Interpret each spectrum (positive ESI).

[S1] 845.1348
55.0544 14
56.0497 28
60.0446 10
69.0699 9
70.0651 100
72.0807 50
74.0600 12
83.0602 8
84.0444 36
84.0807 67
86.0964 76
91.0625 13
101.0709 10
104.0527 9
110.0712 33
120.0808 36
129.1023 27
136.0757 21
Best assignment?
By mass alone: 110.0712 C5H8N3+, 101.0709 C4H9N2O+, 86.0964 C5H12N+, 84.0807 C5H10N+, 84.0444 C4H6NO+, 83.0602 C4H7N2+, 74.0600 C3H8NO+, 72.0807 C4H10N+, 70.0651 C4H8N+, 69.0699 C5H9+, 60.0446 C2H6NO+, 56.0497 C3H6N+, 55.0544 C4H7+. It comes off at 5.3 min.

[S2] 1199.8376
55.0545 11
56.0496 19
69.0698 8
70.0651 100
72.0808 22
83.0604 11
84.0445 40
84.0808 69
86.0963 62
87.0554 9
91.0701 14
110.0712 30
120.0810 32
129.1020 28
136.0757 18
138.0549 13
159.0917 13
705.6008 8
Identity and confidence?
By mass alone: 159.0917 C10H11N2+, 138.0549 C7H8NO2+, 110.0712 C5H8N3+, 87.0554 C3H7N2O+, 86.0963 C5H12N+, 84.0808 C5H10N+, 84.0445 C4H6NO+, 83.0604 C4H7N2+, 72.0808 C4H10N+, 70.0651 C4H8N+, 69.0698 C5H9+, 56.0496 C3H6N+, 55.0545 C4H7+. It comes off at 5.3 min.

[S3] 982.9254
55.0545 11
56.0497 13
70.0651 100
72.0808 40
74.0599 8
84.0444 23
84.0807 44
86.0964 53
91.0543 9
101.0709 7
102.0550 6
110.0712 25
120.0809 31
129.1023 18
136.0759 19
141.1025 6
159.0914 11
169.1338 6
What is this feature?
By mass alone: 169.1338 C9H17N2O+, 159.0914 C10H11N2+, 141.1025 C7H13N2O+, 110.0712 C5H8N3+, 102.0550 C4H8NO2+, 101.0709 C4H9N2O+, 91.0543 C7H7+, 86.0964 C5H12N+, 84.0807 C5H10N+, 84.0444 C4H6NO+, 74.0599 C3H8NO+, 72.0808 C4H10N+, 70.0651 C4H8N+, 56.0497 C3H6N+, 55.0545 C4H7+. It comes off at 5.3 min.

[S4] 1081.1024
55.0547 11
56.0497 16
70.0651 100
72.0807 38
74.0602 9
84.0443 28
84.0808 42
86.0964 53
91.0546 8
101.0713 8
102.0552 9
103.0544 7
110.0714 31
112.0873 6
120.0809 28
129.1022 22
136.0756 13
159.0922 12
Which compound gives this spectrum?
By mass alone: 159.0922 C10H11N2+, 110.0714 C5H8N3+, 103.0544 C8H7+, 102.0552 C4H8NO2+, 101.0713 C4H9N2O+, 91.0546 C7H7+, 86.0964 C5H12N+, 84.0808 C5H10N+, 84.0443 C4H6NO+, 74.0602 C3H8NO+, 72.0807 C4H10N+, 70.0651 C4H8N+, 56.0497 C3H6N+, 55.0547 C4H7+. It comes off at 5.3 min.

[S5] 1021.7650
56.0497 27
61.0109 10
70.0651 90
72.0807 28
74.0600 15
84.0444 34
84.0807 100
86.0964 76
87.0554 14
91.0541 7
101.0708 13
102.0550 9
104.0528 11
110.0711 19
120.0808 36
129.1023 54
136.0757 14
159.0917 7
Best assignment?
By mass alone: 159.0917 C10H11N2+, 110.0711 C5H8N3+, 102.0550 C4H8NO2+, 101.0708 C4H9N2O+, 91.0541 C7H7+, 87.0554 C3H7N2O+, 86.0964 C5H12N+, 84.0807 C5H10N+, 84.0444 C4H6NO+, 74.0600 C3H8NO+, 72.0807 C4H10N+, 70.0651 C4H8N+, 56.0497 C3H6N+. It comes off at 5.3 min.

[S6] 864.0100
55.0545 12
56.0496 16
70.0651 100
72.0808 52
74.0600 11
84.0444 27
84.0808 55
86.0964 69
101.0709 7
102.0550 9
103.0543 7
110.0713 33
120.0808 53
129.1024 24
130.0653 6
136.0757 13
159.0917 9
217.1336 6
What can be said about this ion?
By mass alone: 159.0917 C10H11N2+, 130.0653 C9H8N+, 110.0713 C5H8N3+, 103.0543 C8H7+, 102.0550 C4H8NO2+, 101.0709 C4H9N2O+, 86.0964 C5H12N+, 84.0808 C5H10N+, 84.0444 C4H6NO+, 74.0600 C3H8NO+, 72.0808 C4H10N+, 70.0651 C4H8N+, 56.0496 C3H6N+, 55.0545 C4H7+. It comes off at 5.3 min.

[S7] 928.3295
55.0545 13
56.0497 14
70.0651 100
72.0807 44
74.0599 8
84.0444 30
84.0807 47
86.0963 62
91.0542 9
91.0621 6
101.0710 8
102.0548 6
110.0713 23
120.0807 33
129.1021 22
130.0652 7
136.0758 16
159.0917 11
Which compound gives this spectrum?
By mass alone: 159.0917 C10H11N2+, 130.0652 C9H8N+, 110.0713 C5H8N3+, 102.0548 C4H8NO2+, 101.0710 C4H9N2O+, 91.0542 C7H7+, 86.0963 C5H12N+, 84.0807 C5H10N+, 84.0444 C4H6NO+, 74.0599 C3H8NO+, 72.0807 C4H10N+, 70.0651 C4H8N+, 56.0497 C3H6N+, 55.0545 C4H7+. It comes off at 5.3 min.

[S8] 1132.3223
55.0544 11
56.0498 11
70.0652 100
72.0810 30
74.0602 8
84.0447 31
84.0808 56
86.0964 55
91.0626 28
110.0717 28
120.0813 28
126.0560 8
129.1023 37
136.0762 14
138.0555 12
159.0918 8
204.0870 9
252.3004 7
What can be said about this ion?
By mass alone: 159.0918 C10H11N2+, 138.0555 C7H8NO2+, 86.0964 C5H12N+, 84.0808 C5H10N+, 84.0447 C4H6NO+, 74.0602 C3H8NO+, 72.0810 C4H10N+, 70.0652 C4H8N+, 56.0498 C3H6N+, 55.0544 C4H7+. It comes off at 5.3 min.

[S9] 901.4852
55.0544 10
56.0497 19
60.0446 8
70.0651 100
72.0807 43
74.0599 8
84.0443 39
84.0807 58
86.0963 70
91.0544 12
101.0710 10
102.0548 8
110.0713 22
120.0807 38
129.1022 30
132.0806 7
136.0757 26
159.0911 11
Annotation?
By mass alone: 159.0911 C10H11N2+, 132.0806 C9H10N+, 110.0713 C5H8N3+, 102.0548 C4H8NO2+, 101.0710 C4H9N2O+, 91.0544 C7H7+, 86.0963 C5H12N+, 84.0807 C5H10N+, 84.0443 C4H6NO+, 74.0599 C3H8NO+, 72.0807 C4H10N+, 70.0651 C4H8N+, 60.0446 C2H6NO+, 56.0497 C3H6N+, 55.0544 C4H7+. It comes off at 5.3 min.

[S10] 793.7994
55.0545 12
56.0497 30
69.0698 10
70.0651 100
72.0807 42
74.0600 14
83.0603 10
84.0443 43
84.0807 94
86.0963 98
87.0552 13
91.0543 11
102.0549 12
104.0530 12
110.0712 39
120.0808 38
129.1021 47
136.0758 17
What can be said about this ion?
By mass alone: 110.0712 C5H8N3+, 102.0549 C4H8NO2+, 91.0543 C7H7+, 87.0552 C3H7N2O+, 86.0963 C5H12N+, 84.0807 C5H10N+, 84.0443 C4H6NO+, 83.0603 C4H7N2+, 74.0600 C3H8NO+, 72.0807 C4H10N+, 70.0651 C4H8N+, 69.0698 C5H9+, 56.0497 C3H6N+, 55.0545 C4H7+. It comes off at 5.3 min.

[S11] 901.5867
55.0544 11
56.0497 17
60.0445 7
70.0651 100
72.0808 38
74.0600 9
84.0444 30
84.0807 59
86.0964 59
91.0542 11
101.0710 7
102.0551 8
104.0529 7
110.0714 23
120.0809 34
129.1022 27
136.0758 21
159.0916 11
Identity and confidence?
By mass alone: 159.0916 C10H11N2+, 110.0714 C5H8N3+, 102.0551 C4H8NO2+, 101.0710 C4H9N2O+, 91.0542 C7H7+, 86.0964 C5H12N+, 84.0807 C5H10N+, 84.0444 C4H6NO+, 74.0600 C3H8NO+, 72.0808 C4H10N+, 70.0651 C4H8N+, 60.0445 C2H6NO+, 56.0497 C3H6N+, 55.0544 C4H7+. It comes off at 5.4 min.

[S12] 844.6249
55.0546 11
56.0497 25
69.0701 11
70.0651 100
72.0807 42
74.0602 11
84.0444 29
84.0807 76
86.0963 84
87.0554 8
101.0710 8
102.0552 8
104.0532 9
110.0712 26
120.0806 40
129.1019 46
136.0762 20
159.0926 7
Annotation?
By mass alone: 110.0712 C5H8N3+, 102.0552 C4H8NO2+, 101.0710 C4H9N2O+, 87.0554 C3H7N2O+, 86.0963 C5H12N+, 84.0807 C5H10N+, 84.0444 C4H6NO+, 74.0602 C3H8NO+, 72.0807 C4H10N+, 70.0651 C4H8N+, 69.0701 C5H9+, 56.0497 C3H6N+, 55.0546 C4H7+. It comes off at 5.4 min.

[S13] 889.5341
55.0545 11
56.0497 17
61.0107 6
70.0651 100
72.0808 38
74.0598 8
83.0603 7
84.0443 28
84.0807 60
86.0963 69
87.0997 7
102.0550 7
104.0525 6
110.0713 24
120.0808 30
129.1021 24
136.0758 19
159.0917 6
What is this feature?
By mass alone: 159.0917 C10H11N2+, 110.0713 C5H8N3+, 102.0550 C4H8NO2+, 86.0963 C5H12N+, 84.0807 C5H10N+, 84.0443 C4H6NO+, 83.0603 C4H7N2+, 74.0598 C3H8NO+, 72.0808 C4H10N+, 70.0651 C4H8N+, 56.0497 C3H6N+, 55.0545 C4H7+. It comes off at 5.4 min.

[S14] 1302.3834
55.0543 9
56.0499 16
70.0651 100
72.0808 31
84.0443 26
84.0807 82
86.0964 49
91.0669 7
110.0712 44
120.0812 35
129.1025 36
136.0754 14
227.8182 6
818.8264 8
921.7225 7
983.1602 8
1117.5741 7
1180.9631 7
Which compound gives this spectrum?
By mass alone: 110.0712 C5H8N3+, 86.0964 C5H12N+, 84.0807 C5H10N+, 84.0443 C4H6NO+, 72.0808 C4H10N+, 70.0651 C4H8N+, 56.0499 C3H6N+, 55.0543 C4H7+. It comes off at 5.4 min.

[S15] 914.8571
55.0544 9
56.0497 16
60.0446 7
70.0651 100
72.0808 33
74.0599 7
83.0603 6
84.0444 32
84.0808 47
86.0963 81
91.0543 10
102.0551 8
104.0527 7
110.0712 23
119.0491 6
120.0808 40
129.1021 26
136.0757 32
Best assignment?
By mass alone: 110.0712 C5H8N3+, 102.0551 C4H8NO2+, 91.0543 C7H7+, 86.0963 C5H12N+, 84.0808 C5H10N+, 84.0444 C4H6NO+, 83.0603 C4H7N2+, 74.0599 C3H8NO+, 72.0808 C4H10N+, 70.0651 C4H8N+, 60.0446 C2H6NO+, 56.0497 C3H6N+, 55.0544 C4H7+. It comes off at 5.4 min.

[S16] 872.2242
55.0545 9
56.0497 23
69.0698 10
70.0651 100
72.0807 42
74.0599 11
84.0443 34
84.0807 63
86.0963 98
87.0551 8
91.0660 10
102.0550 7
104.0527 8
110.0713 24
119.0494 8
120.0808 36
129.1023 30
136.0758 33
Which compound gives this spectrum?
By mass alone: 110.0713 C5H8N3+, 102.0550 C4H8NO2+, 87.0551 C3H7N2O+, 86.0963 C5H12N+, 84.0807 C5H10N+, 84.0443 C4H6NO+, 74.0599 C3H8NO+, 72.0807 C4H10N+, 70.0651 C4H8N+, 69.0698 C5H9+, 56.0497 C3H6N+, 55.0545 C4H7+. It comes off at 5.4 min.

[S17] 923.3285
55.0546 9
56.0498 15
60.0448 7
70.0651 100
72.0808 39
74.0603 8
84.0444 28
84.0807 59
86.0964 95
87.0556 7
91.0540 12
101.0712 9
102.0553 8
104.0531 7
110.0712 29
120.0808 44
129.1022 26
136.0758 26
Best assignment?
By mass alone: 110.0712 C5H8N3+, 102.0553 C4H8NO2+, 101.0712 C4H9N2O+, 91.0540 C7H7+, 87.0556 C3H7N2O+, 86.0964 C5H12N+, 84.0807 C5H10N+, 84.0444 C4H6NO+, 74.0603 C3H8NO+, 72.0808 C4H10N+, 70.0651 C4H8N+, 60.0448 C2H6NO+, 56.0498 C3H6N+, 55.0546 C4H7+. It comes off at 5.4 min.

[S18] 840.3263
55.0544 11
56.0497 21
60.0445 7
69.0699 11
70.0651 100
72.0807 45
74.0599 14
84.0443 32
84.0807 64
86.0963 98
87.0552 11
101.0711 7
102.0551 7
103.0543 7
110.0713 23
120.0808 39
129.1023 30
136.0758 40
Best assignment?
By mass alone: 110.0713 C5H8N3+, 103.0543 C8H7+, 102.0551 C4H8NO2+, 101.0711 C4H9N2O+, 87.0552 C3H7N2O+, 86.0963 C5H12N+, 84.0807 C5H10N+, 84.0443 C4H6NO+, 74.0599 C3H8NO+, 72.0807 C4H10N+, 70.0651 C4H8N+, 69.0699 C5H9+, 60.0445 C2H6NO+, 56.0497 C3H6N+, 55.0544 C4H7+. It comes off at 5.4 min.

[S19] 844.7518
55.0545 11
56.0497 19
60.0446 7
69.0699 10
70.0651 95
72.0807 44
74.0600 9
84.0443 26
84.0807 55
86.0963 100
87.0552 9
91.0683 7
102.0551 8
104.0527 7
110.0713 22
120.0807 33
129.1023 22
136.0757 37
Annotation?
By mass alone: 110.0713 C5H8N3+, 102.0551 C4H8NO2+, 87.0552 C3H7N2O+, 86.0963 C5H12N+, 84.0807 C5H10N+, 84.0443 C4H6NO+, 74.0600 C3H8NO+, 72.0807 C4H10N+, 70.0651 C4H8N+, 69.0699 C5H9+, 60.0446 C2H6NO+, 56.0497 C3H6N+, 55.0545 C4H7+. It comes off at 5.4 min.

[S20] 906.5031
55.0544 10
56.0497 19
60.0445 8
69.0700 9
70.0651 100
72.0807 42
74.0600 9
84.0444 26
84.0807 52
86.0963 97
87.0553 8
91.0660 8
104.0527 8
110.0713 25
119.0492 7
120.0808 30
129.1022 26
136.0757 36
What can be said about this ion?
By mass alone: 110.0713 C5H8N3+, 87.0553 C3H7N2O+, 86.0963 C5H12N+, 84.0807 C5H10N+, 84.0444 C4H6NO+, 74.0600 C3H8NO+, 72.0807 C4H10N+, 70.0651 C4H8N+, 69.0700 C5H9+, 60.0445 C2H6NO+, 56.0497 C3H6N+, 55.0544 C4H7+. It comes off at 5.4 min.

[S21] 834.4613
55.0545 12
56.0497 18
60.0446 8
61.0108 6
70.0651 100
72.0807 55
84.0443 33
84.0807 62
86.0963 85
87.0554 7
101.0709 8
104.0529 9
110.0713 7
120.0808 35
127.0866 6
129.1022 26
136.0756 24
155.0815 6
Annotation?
By mass alone: 155.0815 C7H11N2O2+, 127.0866 C6H11N2O+, 110.0713 C5H8N3+, 101.0709 C4H9N2O+, 87.0554 C3H7N2O+, 86.0963 C5H12N+, 84.0807 C5H10N+, 84.0443 C4H6NO+, 72.0807 C4H10N+, 70.0651 C4H8N+, 60.0446 C2H6NO+, 56.0497 C3H6N+, 55.0545 C4H7+. It comes off at 5.4 min.

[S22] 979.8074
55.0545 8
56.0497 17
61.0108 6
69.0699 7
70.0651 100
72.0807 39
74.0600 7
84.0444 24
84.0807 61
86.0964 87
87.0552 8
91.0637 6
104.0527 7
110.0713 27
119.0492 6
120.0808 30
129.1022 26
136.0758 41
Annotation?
By mass alone: 110.0713 C5H8N3+, 87.0552 C3H7N2O+, 86.0964 C5H12N+, 84.0807 C5H10N+, 84.0444 C4H6NO+, 74.0600 C3H8NO+, 72.0807 C4H10N+, 70.0651 C4H8N+, 69.0699 C5H9+, 56.0497 C3H6N+, 55.0545 C4H7+. It comes off at 5.5 min.

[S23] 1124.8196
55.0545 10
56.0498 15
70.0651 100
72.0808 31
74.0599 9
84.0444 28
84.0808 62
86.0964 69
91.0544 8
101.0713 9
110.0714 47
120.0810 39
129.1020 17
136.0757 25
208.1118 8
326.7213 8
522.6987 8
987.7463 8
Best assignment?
By mass alone: 110.0714 C5H8N3+, 101.0713 C4H9N2O+, 91.0544 C7H7+, 86.0964 C5H12N+, 84.0808 C5H10N+, 84.0444 C4H6NO+, 74.0599 C3H8NO+, 72.0808 C4H10N+, 70.0651 C4H8N+, 56.0498 C3H6N+, 55.0545 C4H7+. It comes off at 5.5 min.

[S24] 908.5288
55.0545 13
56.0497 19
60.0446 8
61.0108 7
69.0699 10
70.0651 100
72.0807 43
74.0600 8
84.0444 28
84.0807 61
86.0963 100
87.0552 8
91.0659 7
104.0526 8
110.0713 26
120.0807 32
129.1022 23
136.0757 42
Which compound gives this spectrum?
By mass alone: 110.0713 C5H8N3+, 87.0552 C3H7N2O+, 86.0963 C5H12N+, 84.0807 C5H10N+, 84.0444 C4H6NO+, 74.0600 C3H8NO+, 72.0807 C4H10N+, 70.0651 C4H8N+, 69.0699 C5H9+, 60.0446 C2H6NO+, 56.0497 C3H6N+, 55.0545 C4H7+. It comes off at 5.5 min.

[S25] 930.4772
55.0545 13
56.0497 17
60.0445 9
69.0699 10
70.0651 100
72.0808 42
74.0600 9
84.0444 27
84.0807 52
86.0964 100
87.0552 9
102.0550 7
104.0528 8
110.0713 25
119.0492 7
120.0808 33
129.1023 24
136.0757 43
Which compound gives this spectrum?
By mass alone: 110.0713 C5H8N3+, 102.0550 C4H8NO2+, 87.0552 C3H7N2O+, 86.0964 C5H12N+, 84.0807 C5H10N+, 84.0444 C4H6NO+, 74.0600 C3H8NO+, 72.0808 C4H10N+, 70.0651 C4H8N+, 69.0699 C5H9+, 60.0445 C2H6NO+, 56.0497 C3H6N+, 55.0545 C4H7+. It comes off at 5.5 min.

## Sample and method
Organism: Mus musculus
Mass spectrometer: Q Exactive
Run details: material: liver; extract: 70% methanol
Dataset: BAAT knockout mouse metabolome
Tags: Mouse, bile acid, BAAT
Accession: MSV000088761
